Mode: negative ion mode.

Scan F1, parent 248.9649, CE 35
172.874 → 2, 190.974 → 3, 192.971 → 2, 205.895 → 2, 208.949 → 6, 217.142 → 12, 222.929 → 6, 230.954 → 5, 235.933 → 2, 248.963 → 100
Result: Reads as inorganic or metal-containing ion. Estimated probability 0.65. RT = 756 s

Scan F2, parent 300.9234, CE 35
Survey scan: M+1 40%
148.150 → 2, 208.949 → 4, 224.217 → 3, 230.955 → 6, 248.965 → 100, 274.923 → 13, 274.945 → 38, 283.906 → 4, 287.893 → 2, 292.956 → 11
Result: Reads as inorganic or metal-containing ion. Estimated probability 0.80. RT = 750 s

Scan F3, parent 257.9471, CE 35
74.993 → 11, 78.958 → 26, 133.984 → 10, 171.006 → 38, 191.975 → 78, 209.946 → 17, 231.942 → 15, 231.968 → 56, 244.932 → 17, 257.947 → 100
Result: Reads as inorganic or metal-containing ion. Estimated probability 0.80. RT = 775 s

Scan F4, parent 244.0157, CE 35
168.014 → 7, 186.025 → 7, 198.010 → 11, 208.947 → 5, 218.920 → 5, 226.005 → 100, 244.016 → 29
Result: Neutral losses: H2O to 226.005, CH2O2 to 198.010. RT = 733 s

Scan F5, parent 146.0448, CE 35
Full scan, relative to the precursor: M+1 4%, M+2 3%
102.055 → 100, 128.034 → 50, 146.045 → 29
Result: Neutral losses: H2O to 128.034, CO2 to 102.055. RT = 741 s

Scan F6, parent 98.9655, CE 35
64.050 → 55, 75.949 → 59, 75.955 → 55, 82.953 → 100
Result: Reads as inorganic or metal-containing ion. Estimated probability 0.65. RT = 772 s

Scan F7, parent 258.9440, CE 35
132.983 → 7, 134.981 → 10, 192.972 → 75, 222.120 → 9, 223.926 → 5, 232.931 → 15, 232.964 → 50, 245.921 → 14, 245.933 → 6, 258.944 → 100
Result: Reads as inorganic or metal-containing ion. Estimated probability 0.80. RT = 764 s

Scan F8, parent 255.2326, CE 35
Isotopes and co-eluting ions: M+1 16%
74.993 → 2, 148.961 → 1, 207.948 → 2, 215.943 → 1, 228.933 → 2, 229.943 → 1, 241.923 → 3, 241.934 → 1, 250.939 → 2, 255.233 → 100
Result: Ion formula C16H31O2-; adduct and structure open. RT = 756 s

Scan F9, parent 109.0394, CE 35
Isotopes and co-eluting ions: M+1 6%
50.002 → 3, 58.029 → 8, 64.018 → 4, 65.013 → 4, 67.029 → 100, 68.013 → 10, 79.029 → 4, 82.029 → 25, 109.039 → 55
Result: Neutral losses: HCN to 82.029, C2H2O to 67.029. RT = 746 s

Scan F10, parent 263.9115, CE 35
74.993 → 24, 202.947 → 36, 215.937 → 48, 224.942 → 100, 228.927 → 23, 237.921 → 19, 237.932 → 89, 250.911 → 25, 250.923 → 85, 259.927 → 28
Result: Reads as inorganic or metal-containing ion. Estimated probability 0.80. RT = 743 s

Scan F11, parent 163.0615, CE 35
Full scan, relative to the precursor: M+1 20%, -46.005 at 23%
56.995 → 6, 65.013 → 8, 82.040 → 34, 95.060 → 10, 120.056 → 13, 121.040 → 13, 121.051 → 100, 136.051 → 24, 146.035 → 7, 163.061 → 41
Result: Neutral losses: HCN to 136.051, C2H2O to 121.051, HNCO to 120.056. RT = 739 s

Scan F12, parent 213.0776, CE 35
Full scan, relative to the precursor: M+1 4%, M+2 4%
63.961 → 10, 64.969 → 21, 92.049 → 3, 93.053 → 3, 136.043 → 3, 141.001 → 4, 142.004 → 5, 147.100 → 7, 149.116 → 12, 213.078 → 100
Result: No annotation. RT = 776 s

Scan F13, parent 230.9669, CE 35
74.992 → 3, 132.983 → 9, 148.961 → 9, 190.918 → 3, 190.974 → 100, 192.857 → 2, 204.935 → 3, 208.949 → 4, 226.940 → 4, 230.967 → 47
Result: Reads as inorganic or metal-containing ion. Estimated probability 0.80. RT = 779 s

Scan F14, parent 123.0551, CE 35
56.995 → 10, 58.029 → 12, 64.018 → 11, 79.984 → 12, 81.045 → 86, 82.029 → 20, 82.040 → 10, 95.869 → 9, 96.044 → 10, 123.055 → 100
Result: Neutral losses: HCN to 96.044, C2H2O to 81.045. RT = 775 s

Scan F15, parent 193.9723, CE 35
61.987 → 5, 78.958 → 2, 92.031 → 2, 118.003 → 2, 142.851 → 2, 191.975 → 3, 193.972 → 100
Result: Reads as inorganic or metal-containing ion. Estimated probability 0.65. RT = 745 s

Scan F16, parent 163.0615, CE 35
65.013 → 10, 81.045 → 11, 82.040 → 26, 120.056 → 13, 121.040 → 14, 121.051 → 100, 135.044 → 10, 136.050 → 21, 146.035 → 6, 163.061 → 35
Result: Tentative formulas, best first: C6H11O5- (score 0.11, explains 20%). Neutral losses: HCN to 136.050, C2H2O to 121.051, HNCO to 120.056. Small ions: 121.051 C4H9O4-. RT = 760 s

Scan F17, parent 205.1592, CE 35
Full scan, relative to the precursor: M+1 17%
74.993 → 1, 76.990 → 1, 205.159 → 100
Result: Tentative composition C14H21O-. This scan alone may not settle the call. RT = 781 s

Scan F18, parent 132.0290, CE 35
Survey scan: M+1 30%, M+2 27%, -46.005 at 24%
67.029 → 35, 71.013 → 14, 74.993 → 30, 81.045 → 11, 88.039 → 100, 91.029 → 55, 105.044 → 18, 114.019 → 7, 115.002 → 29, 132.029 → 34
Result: Neutral losses: NH3 to 115.002, CO2 to 88.039. RT = 759 s

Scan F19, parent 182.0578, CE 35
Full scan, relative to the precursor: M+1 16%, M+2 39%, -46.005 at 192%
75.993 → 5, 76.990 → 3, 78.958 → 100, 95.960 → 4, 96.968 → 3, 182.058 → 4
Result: Reads as inorganic or metal-containing ion. Estimated probability 0.80. RT = 761 s

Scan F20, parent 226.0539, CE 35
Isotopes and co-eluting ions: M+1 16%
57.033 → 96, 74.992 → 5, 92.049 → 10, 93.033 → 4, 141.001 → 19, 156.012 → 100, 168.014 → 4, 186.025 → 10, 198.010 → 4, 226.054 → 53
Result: Ion formula C10H12NO3S-; adduct and structure open. RT = 749 s

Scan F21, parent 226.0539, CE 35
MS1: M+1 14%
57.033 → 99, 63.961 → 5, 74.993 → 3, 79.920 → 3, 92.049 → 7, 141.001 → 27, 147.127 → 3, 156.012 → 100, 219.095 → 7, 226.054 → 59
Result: Ion formula C10H12NO3S-; adduct and structure open. RT = 786 s

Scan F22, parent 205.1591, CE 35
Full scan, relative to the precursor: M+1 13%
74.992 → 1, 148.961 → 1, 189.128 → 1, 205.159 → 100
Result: Tentative composition C14H21O-. RT = 758 s

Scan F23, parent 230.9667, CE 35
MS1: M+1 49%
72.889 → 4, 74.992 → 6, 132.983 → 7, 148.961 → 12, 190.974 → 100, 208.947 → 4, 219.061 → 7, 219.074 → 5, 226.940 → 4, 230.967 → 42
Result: Reads as inorganic or metal-containing ion. Estimated probability 0.80. RT = 748 s

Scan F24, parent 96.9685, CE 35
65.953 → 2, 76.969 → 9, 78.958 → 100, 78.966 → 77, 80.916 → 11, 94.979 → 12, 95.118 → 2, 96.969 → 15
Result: Reads as inorganic or metal-containing ion. Estimated probability 0.80. RT = 752 s

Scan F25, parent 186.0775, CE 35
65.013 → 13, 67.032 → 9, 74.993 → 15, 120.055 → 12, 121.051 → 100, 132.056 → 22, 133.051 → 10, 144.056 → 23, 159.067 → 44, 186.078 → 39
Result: Tentative composition C9H8N5-. This scan alone may not settle the call. RT = 766 s

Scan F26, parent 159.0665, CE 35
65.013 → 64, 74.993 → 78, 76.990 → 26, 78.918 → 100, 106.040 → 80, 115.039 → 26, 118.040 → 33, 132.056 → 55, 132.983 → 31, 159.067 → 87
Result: Tentative composition C7H11O4-. This scan alone may not settle the call. RT = 742 s

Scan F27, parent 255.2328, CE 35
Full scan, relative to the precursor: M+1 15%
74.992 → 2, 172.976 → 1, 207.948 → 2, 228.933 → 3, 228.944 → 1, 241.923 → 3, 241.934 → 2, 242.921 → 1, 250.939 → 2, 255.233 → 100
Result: Ion formula C16H31O2-; adduct and structure open. RT = 791 s

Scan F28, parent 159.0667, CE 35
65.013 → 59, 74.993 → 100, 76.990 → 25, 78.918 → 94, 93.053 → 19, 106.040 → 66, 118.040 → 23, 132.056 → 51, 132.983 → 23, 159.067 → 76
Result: Neutral losses: HCN to 132.056. RT = 783 s

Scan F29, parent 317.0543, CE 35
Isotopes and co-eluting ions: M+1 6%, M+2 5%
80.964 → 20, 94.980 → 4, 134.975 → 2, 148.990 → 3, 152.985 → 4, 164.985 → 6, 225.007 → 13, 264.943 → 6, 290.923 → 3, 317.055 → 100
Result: Ion formula C9H17O10S-; adduct and structure open. RT = 747 s

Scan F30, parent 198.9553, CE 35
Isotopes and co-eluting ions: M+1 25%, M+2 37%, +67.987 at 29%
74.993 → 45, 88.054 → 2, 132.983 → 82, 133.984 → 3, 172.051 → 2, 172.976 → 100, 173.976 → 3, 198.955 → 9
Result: Reads as inorganic or metal-containing ion. Estimated probability 0.80. RT = 795 s

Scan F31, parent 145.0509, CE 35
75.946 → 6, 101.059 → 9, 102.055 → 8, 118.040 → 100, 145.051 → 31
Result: Tentative composition C6H9O4-. Some main peaks are unassigned, so the spectrum may be mixed. RT = 755 s

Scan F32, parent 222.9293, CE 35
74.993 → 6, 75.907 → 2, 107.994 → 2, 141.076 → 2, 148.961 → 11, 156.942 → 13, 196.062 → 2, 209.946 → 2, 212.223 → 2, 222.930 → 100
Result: Reads as inorganic or metal-containing ion. Estimated probability 0.80. RT = 732 s

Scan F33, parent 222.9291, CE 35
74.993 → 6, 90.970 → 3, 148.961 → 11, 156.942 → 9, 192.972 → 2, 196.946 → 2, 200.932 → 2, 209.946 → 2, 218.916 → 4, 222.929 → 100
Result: Reads as inorganic or metal-containing ion. Estimated probability 0.80. RT = 762 s

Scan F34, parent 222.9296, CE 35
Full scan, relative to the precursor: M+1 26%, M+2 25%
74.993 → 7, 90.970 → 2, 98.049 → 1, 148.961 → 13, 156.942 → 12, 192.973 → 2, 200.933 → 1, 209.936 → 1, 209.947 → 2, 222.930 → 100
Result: Reads as inorganic or metal-containing ion. Estimated probability 0.80. RT = 782 s

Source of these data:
MS platform: Q Exactive
Setting: Puget Sound seawater, 8 m depth, summer
Latitude and longitude as deposited: 48.15 N, 123.01 W
Time: 0 hours
Method: HILIC negative mode DDA
Treatment: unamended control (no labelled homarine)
Material: marine particulate matter on filter
Dataset: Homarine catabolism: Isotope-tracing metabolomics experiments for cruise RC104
